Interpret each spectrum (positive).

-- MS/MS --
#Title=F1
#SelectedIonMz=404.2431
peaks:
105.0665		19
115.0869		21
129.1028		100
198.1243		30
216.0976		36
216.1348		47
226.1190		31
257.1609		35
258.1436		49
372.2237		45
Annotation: Small ions: 129.1028 C6H13N2O+, 115.0869 C5H11N2O+, 105.0665 C3H9N2O2+. It comes off at 187 s.

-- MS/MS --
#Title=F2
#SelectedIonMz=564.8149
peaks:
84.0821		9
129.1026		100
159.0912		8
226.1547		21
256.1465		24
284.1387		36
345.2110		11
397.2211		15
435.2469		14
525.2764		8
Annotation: Small ions: 159.0912 C10H11N2+, 129.1026 C6H13N2O+. It comes off at 208 s.

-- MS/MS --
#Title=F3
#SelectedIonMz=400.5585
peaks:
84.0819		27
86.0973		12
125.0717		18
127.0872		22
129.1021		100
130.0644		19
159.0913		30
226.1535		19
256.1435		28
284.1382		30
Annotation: Small ions: 159.0913 C10H11N2+, 127.0872 C6H11N2O+, 125.0717 C6H9N2O+. Often a marker: 159.0913 (tryptophan immonium); isomers are possible. It comes off at 208 s.

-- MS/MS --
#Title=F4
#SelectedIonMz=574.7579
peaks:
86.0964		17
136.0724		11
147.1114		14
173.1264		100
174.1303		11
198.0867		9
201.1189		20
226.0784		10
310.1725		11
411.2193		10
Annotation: Small ions: 86.0964 C5H12N+. Often a marker: 86.0964 (leucine or isoleucine immonium); isomers are possible. It comes off at 212 s.

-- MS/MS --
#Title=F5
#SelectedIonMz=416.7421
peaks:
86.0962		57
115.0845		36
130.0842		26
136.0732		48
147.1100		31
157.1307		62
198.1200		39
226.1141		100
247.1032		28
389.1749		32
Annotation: Small ions: 86.0962 C5H12N+. Often a marker: 86.0962 (leucine or isoleucine immonium); isomers are possible. It comes off at 213 s.

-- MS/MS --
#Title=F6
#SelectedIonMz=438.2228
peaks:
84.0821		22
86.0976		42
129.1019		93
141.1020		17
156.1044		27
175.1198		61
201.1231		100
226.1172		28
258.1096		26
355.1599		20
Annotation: No annotation. It comes off at 226 s.

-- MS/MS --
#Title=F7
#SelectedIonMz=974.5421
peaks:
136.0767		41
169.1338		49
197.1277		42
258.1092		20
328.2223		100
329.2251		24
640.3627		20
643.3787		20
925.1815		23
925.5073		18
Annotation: Small ions: 169.1338 C9H17N2O+. It comes off at 284 s.

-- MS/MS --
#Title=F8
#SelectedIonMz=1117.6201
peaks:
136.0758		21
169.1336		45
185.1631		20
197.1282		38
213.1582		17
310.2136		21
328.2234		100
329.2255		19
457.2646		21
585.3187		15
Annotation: Small ions: 169.1336 C9H17N2O+, 136.0758 C8H10NO+. Often a marker: 136.0758 (tyrosine immonium); isomers are possible. It comes off at 293 s.

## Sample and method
Source given for the study: food metagenome
Instrument: maXis
Run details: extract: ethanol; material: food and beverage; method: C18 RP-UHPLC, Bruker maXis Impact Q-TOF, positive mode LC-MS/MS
Dataset: Global Foodomics dataset 3500
MassIVE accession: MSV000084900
